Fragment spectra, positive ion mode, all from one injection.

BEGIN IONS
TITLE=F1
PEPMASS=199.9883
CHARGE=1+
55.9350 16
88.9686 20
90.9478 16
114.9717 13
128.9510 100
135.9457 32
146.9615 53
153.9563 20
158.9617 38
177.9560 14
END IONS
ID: Likely inorganic or metal-containing ion. Retention time: 193 s.

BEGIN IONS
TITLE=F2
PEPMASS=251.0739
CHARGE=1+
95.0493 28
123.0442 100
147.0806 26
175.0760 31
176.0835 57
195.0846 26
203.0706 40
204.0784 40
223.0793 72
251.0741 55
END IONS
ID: Precursor loses CO to 223.0793, CH4S to 203.0706. Tentative formulas, best first: C13H15O3S+ 0.88. Under C13H15O3S+: fragments: 223.0793 C12H15O2S+, 203.0706 C12H11O3+, 195.0846 C11H15OS+, 175.0760 C11H11O2+, 147.0806 C10H11O+, 123.0442 C7H7O2+, 95.0493 C6H7O+. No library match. Retention time: 194 s.

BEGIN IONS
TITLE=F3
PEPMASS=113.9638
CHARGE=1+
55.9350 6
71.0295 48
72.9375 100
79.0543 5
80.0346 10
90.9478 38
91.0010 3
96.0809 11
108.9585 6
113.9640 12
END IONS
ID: Reads as iron adduct ion (FeC2H4NO+). Retention time: 194 s.

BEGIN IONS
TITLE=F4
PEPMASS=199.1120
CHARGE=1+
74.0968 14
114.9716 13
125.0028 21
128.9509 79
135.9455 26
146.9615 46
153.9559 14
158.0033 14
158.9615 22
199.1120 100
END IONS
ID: Tentative composition C14H15O+. May be an in-source fragment. Some main peaks are unassigned, so the spectrum may be mixed. Retention time: 195 s.

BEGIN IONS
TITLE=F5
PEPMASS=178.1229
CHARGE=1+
58.0657 19 C3H8N+
91.0544 10 C7H7+ (loss of C4H9NO)
117.0337 3
119.0493 46 C8H7O+ (loss of C3H9N)
128.9509 3
137.0601 5
145.0286 10
146.0320 3
161.0602 4
178.1229 100 C11H16NO+ precursor
END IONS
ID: Composition C11H16NO+; not identified further. A better scan would help confirm this. Retention time: 195 s.
Possible structures for C11H16NO [M]+ (probability): 0.21 (2-formylphenyl)methyl-trimethylazanium, C[N+](C)(C)Cc1ccccc1C=O; 0.12 trimethyl(phenacyl)azanium, C[N+](C)(C)CC(=O)c1ccccc1; 0.09 (3-formylphenyl)methyl-trimethylazanium, C[N+](C)(C)Cc1cccc(C=O)c1; 0.05 (4-formylphenyl)methyl-trimethylazanium, C[N+](C)(C)Cc1ccc(C=O)cc1; 0.53 other

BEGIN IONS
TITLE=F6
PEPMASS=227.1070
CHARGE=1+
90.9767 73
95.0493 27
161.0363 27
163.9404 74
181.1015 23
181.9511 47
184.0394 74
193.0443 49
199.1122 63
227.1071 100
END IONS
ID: Tentative composition C15H15O2+. Some main peaks are unassigned, so the spectrum may be mixed. Retention time: 196 s.

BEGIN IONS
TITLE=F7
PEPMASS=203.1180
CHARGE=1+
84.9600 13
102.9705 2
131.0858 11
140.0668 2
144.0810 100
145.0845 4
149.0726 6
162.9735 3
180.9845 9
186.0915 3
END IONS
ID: Tentative formulas, best first: C12H15N2O+ 0.84. Top candidate: [M+H]+ of C12H14N2O. Under C12H15N2O+: assigned ions: 144.0810 C10H10N+, 131.0858 C10H11+. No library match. Retention time: 196 s.

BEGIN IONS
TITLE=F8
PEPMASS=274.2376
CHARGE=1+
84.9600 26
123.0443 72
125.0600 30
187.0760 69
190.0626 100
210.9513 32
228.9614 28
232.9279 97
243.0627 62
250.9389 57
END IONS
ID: No formula scored well. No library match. Retention time: 199 s.

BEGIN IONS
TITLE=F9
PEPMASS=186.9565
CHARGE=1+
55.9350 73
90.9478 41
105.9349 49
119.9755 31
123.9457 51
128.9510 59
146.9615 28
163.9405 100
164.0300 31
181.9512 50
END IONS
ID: Likely inorganic or metal-containing ion. Retention time: 199 s.

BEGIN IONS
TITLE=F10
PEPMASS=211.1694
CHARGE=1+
71.0495 31 C4H7O+
95.0857 19 C7H11+
99.9873 29
105.0700 44 C8H9+
107.0857 100 C8H11+
117.9976 25
133.1013 24 C10H13+ (loss of C3H10O2)
135.1170 27 C10H15+ (loss of C3H8O2)
175.1483 50 C13H19+ (loss of 2 H2O)
193.1580 32 C13H21O+ (loss of H2O)
END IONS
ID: Ion C13H23O2+, likely [M+H]+ of C13H22O2; structure open. Retention time: 200 s.
Possible structures for C13H22O2 [M+H]+ (probability): 0.07 C=C1CCC(O)C(C)(C)C1CCC(C)=O; 0.06 CC(=O)CCC=C(C)CCC(=O)C(C)C (in silico); 0.04 4-(4-hydroxy-2,6,6-trimethylcyclohexen-1-yl)butan-2-one, CC(=O)CCC1=C(C)CC(O)CC1(C)C; 0.83 other

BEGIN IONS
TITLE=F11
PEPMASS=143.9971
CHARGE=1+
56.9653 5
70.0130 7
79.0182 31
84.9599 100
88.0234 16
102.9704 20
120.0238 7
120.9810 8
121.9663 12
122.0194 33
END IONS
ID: Likely inorganic or metal-containing ion. A better scan would help confirm this. Retention time: 201 s.

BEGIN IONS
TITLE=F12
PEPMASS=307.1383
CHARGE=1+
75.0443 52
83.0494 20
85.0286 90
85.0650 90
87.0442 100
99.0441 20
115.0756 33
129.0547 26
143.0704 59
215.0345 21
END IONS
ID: Tentative formulas, best first: C13H23O8+ 0.72. Top candidate: [M+H]+ of C13H22O8. Under C13H23O8+: fragments: 143.0704 C7H11O3+, 129.0547 C6H9O3+, 115.0756 C6H11O2+, 99.0441 C5H7O2+, 87.0442 C4H7O2+, 85.0650 C5H9O+, 85.0286 C4H5O2+, 83.0494 C5H7O+, 75.0443 C3H7O2+. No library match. Retention time: 201 s.

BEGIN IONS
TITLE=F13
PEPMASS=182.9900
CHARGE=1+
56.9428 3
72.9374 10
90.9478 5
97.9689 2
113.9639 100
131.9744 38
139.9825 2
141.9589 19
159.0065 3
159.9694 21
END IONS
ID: Likely inorganic or metal-containing ion. Retention time: 203 s.

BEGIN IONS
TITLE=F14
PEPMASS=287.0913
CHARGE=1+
147.0442 10 C9H7O2+
167.0342 100 C8H7O4+
168.0378 6
287.0912 53 C16H15O5+ precursor
END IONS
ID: Ion C16H15O5+, likely [M+H]+ of C16H14O5; structure open. Retention time: 203 s.
Possible structures for C16H14O5 [M+H]+ (probability): 0.32 Sakuranetin, COc1cc(O)c2c(c1)OC(c1ccc(O)cc1)CC2=O; 0.10 Poriol, Cc1c(O)cc2c(c1O)C(=O)CC(c1ccc(O)cc1)O2; 0.06 Helichrysetin, COc1cc(O)cc(O)c1C(=O)C=Cc1ccc(O)cc1; 0.52 other

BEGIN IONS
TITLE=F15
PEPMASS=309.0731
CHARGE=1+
59.0497 22 C3H7O+
67.0270 2
117.0911 3
147.0441 27 C9H7O2+
176.0160 3
189.0161 3 C8H6NaO4+
205.0500 4 C11H9O4+
286.9273 3
302.8991 2
309.0730 100 C16H14NaO5+ precursor
END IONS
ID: Tentative composition C16H14NaO5+. Retention time: 203 s.

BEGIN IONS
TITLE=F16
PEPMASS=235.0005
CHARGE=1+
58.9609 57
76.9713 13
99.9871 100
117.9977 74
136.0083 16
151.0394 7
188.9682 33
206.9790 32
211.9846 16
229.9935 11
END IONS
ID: Likely inorganic or metal-containing ion. Retention time: 204 s.

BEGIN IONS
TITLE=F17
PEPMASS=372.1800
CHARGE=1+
164.0836 18 C10H12O2+•
165.0915 12 C10H13O2+
190.0869 14 C11H12NO2+
208.0968 34 C11H14NO3+
296.1387 29
323.0544 26
324.1294 21
341.0674 16
354.1698 41 C21H24NO4+ (loss of H2O)
372.1808 100 C21H26NO5+ precursor
END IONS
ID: Tentatively Corynoxidine, COc1cc2c(cc1OC)C1Cc3ccc(OC)c(OC)c3C[N+]1([O-])CC2 (C21H25NO5, [M+H]+). Retention time: 207 s.
Possible structures for C21H25NO5 [M+H]+ (probability): 0.53 Corynoxidine, COc1cc2c(cc1OC)C1Cc3ccc(OC)c(OC)c3C[N+]1([O-])CC2; 0.04 Xylopinine N-oxide, COc1cc2c(cc1OC)C[N+]1([O-])CCc3cc(OC)c(OC)cc3C1C2; 0.43 other

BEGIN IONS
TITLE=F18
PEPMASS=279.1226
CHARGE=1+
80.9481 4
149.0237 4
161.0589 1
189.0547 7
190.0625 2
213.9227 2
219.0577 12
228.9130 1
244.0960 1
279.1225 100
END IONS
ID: Tentative composition C15H19O5+. A better scan would help confirm this. Retention time: 208 s.

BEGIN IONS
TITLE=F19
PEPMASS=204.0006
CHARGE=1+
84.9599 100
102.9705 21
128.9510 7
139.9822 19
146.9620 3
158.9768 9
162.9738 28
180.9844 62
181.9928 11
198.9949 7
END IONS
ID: Likely inorganic or metal-containing ion. Retention time: 210 s.

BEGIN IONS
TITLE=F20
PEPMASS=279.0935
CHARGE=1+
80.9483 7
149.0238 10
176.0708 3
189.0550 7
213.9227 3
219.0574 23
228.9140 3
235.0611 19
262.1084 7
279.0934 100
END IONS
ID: Tentative composition C18H16OP+. A better scan would help confirm this. Retention time: 210 s.

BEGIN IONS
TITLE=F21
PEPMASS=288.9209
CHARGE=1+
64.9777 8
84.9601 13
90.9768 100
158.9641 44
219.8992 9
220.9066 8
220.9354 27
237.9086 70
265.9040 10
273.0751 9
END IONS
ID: Likely inorganic or metal-containing ion. Retention time: 211 s.

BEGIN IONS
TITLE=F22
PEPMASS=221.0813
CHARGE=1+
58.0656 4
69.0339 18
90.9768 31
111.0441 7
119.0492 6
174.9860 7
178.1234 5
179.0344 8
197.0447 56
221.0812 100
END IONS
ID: Tentative composition C12H13O4+. A better scan would help confirm this. Retention time: 211 s.

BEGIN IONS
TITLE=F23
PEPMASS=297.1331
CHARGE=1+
79.0545 23 C6H7+
81.0701 27 C6H9+
95.0492 9 C6H7O+
97.0285 14 C5H5O2+
111.0806 100 C7H11O+
117.0700 13 C9H9+
145.0651 12 C10H9O+
163.0758 10 C10H11O2+
205.0857 6 C12H13O3+ (loss of C3H8O3)
232.9288 9
END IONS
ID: Tentative composition C15H21O6+. Retention time: 211 s.

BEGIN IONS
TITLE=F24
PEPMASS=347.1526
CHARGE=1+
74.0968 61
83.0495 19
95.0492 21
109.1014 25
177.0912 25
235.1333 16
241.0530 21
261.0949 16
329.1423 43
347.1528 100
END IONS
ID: Precursor loses H2O to 329.1423. Small ions: 109.1014 C8H13+, 95.0492 C6H7O+, 83.0495 C5H7O+, 74.0968 C4H12N+. No formula scored well. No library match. Retention time: 212 s.

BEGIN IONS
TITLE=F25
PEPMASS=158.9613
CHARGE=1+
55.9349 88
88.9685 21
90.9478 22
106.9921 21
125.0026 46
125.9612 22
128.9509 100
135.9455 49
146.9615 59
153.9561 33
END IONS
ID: Likely inorganic or metal-containing ion. Retention time: 213 s.

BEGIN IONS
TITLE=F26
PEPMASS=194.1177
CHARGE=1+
58.0657 16 C3H8N+
58.9610 4
107.0492 2 C7H7O+ (loss of C4H9NO)
116.9680 6
135.0442 46 C8H7O2+ (loss of C3H9N)
136.0473 2
138.0665 3
170.9725 2
177.0554 2
194.1178 100 C11H16NO2+ precursor
END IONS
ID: Composition C11H16NO2+; not identified further. A better scan would help confirm this. Retention time: 213 s.
Possible structures (probability): 0.32 (3-carboxyphenyl)methyl-trimethylazanium, C[N+](C)(C)Cc1cccc(C(=O)O)c1 as [M]+; 0.19 (4-carboxyphenyl)methyl-trimethylazanium, C[N+](C)(C)Cc1ccc(C(=O)O)cc1 as [M]+; 0.04 1,3-Benzodioxolylbutanamine, CCC(N)Cc1ccc2c(c1)OCO2 as [M+H]+; 0.45 other

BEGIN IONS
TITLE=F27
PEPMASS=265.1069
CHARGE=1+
69.0339 26 C4H5O+
97.0285 99 C5H5O2+
105.0699 28 C8H9+
109.0649 74 C7H9O+
117.0700 100 C9H9+
133.0651 26 C9H9O+
145.0649 21 C10H9O+
159.0811 26 C11H11O+
179.0706 37 C10H11O3+ (loss of C4H6O2)
205.0863 50 C12H13O3+ (loss of C2H4O2)
END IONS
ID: Tentative composition C14H17O5+. Retention time: 214 s.

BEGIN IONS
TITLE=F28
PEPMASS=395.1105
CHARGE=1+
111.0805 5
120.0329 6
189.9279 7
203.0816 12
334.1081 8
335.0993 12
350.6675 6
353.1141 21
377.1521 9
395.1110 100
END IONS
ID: Composition C17H24KO8+; not identified further. Another ion of the same compound would help confirm this. Retention time: 214 s.

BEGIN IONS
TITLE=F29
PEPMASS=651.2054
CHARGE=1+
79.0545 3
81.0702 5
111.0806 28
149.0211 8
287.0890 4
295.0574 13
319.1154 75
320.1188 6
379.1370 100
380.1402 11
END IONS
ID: Small ions: 111.0806 C7H11O+. Tentative formulas, best first: C32H36NaO13+ 0.30. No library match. Retention time: 215 s.

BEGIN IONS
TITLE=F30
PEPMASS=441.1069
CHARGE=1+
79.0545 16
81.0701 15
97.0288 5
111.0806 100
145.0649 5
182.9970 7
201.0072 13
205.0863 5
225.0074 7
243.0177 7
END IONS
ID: Small ions: 111.0806 C7H11O+, 81.0701 C6H9+, 79.0545 C6H7+. Tentative formulas, best first: C16H27O10P2+ 0.20. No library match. Retention time: 215 s.

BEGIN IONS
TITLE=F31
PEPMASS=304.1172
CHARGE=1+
189.0542 8 C11H9O3+
203.0703 6 C12H11O3+
217.0862 12 C13H13O3+ (loss of C3H5NO2)
226.8934 6
227.0699 3
245.0815 6 C14H13O4+ (loss of C2H5NO)
273.0757 100 C15H13O5+ (loss of CH5N)
274.0793 15
304.1170 3 C16H18NO5+ precursor
END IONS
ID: Tentative composition C16H18NO5+. Retention time: 216 s.

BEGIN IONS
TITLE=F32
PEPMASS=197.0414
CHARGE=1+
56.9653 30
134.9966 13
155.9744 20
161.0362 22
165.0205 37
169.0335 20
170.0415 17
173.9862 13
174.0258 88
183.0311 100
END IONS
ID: No formula scored well. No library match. Retention time: 217 s.

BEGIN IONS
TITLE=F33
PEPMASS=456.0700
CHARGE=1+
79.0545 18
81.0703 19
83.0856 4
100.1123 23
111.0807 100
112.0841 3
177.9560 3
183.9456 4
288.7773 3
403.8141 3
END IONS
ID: Small ions: 111.0807 C7H11O+, 100.1123 C6H14N+, 81.0703 C6H9+, 79.0545 C6H7+. No formula scored well. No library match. Retention time: 217 s.

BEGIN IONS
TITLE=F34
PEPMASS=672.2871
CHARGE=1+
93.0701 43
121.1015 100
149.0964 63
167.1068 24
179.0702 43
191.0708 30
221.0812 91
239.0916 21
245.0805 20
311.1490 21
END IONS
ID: Tentative formulas, best first: C31H46NO15+ 0.85. Top candidate: [M+NH4]+ of C31H42O15. Under C31H46NO15+: main product ions: 311.1490 C16H23O6+, 245.0805 C14H13O4+, 239.0916 C12H15O5+, 221.0812 C12H13O4+, 191.0708 C11H11O3+, 179.0702 C10H11O3+, 167.1068 C10H15O2+, 149.0964 C10H13O+, 121.1015 C9H13+, 93.0701 C7H9+. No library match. Retention time: 218 s.

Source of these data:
MS platform: Q-Exactive plus
Study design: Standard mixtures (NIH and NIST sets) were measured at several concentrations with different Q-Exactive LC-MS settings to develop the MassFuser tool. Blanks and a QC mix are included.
Material: NIH standard mixture
Run type: standard
Method: MS1 resolution 35K, TOP4
Dose: concentration level 1
Title: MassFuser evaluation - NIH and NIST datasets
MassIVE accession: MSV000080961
